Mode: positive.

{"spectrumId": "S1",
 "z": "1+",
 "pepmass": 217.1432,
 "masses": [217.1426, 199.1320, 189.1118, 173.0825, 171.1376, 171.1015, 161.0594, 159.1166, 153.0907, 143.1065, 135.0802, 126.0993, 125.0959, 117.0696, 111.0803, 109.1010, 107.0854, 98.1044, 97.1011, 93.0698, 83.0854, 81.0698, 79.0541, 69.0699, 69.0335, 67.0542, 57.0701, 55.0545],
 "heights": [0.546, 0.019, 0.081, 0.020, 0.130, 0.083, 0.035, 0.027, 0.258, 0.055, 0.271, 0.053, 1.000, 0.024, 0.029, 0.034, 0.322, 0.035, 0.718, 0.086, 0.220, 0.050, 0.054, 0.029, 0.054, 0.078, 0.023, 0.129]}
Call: Tentatively azelaic acid monoethyl ester, CCOC(=O)CCCCCCCC(=O)O (C11H20O4, [M+H]+). Eluted at 286 s.
Chance of each structure for C11H20O4 [M+H]+: azelaic acid monoethyl ester, CCOC(=O)CCCCCCCC(=O)O (0.55); Undecanedioic acid, O=C(O)CCCCCCCCCC(=O)O (0.03); other (0.42)
Peak formulas, by exact mass: 55.0545 C4H7+; 67.0542 C5H7+; 69.0335 C4H5O+; 79.0541 C6H7+; 81.0698 C6H9+; 83.0854 C6H11+; 93.0698 C7H9+; 97.1011 C7H13+; 107.0854 C8H11+; 125.0959 C8H13O+ (loss of C3H8O3); 135.0802 C9H11O+ (loss of C2H10O3); 143.1065 C8H15O2+ (loss of C3H6O2); 153.0907 C9H13O2+ (loss of C2H8O2); 171.1015 C9H15O3+ (loss of C2H6O); 171.1376 C10H19O2+ (loss of CH2O2); 189.1118 C9H17O4+ (loss of C2H4); 217.1426 C11H21O4+ (precursor)

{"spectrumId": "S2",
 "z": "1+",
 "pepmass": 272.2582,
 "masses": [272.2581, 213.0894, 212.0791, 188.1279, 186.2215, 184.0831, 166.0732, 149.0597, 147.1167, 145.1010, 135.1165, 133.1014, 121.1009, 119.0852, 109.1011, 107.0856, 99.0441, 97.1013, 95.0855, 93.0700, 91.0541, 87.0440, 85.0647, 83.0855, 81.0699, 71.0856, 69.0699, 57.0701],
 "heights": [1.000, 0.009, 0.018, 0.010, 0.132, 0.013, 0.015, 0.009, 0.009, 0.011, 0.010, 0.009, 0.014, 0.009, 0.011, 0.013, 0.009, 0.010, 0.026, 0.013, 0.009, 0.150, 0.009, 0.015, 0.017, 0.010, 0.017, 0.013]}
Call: Tentative composition C16H34NO2+. Eluted at 286 s.
Peak formulas, by exact mass: 57.0701 C4H9+; 69.0699 C5H9+; 71.0856 C5H11+; 81.0699 C6H9+; 83.0855 C6H11+; 85.0647 C5H9O+; 87.0440 C4H7O2+; 91.0541 C7H7+; 93.0700 C7H9+; 95.0855 C7H11+; 97.1013 C7H13+; 99.0441 C5H7O2+; 107.0856 C8H11+; 109.1011 C8H13+; 119.0852 C9H11+; 121.1009 C9H13+; 133.1014 C10H13+; 135.1165 C10H15+; 147.1167 C11H15+; 186.2215 C12H28N+ (loss of C4H6O2); 272.2581 C16H34NO2+ (precursor)

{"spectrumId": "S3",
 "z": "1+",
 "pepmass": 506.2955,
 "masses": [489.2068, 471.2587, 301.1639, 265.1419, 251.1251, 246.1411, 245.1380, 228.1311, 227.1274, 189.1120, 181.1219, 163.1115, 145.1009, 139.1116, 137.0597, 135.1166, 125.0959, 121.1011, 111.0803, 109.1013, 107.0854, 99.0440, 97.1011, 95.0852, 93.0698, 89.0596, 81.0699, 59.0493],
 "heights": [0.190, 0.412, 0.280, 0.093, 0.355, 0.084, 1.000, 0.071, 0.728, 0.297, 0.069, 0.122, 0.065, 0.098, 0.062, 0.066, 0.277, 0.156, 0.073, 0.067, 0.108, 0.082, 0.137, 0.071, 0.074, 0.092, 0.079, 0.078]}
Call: Tentative composition C24H44NO10+. Eluted at 287 s.
Peak formulas, by exact mass: 59.0493 C3H7O+; 81.0699 C6H9+; 89.0596 C4H9O2+; 93.0698 C7H9+; 95.0852 C7H11+; 97.1011 C7H13+; 99.0440 C5H7O2+; 107.0854 C8H11+; 109.1013 C8H13+; 111.0803 C7H11O+; 121.1011 C9H13+; 125.0959 C8H13O+; 135.1166 C10H15+; 137.0597 C8H9O2+; 139.1116 C9H15O+; 145.1009 C11H13+; 163.1115 C11H15O+; 181.1219 C11H17O2+; 189.1120 C9H17O4+; 227.1274 C12H19O4+; 245.1380 C12H21O5+; 301.1639 C15H25O6+; 471.2587 C24H39O9+ (loss of H2O + NH3)

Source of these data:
Source given for the study: built environment
MS platform: Q Exactive
Sample: material: vinyl surface swab; extract: 50% ethanol; setting: office building; surface location: elevatorFloor; method: C18 positive ESI Q Exactive Plus
Dataset: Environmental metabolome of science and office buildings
Keywords: built environment
Repository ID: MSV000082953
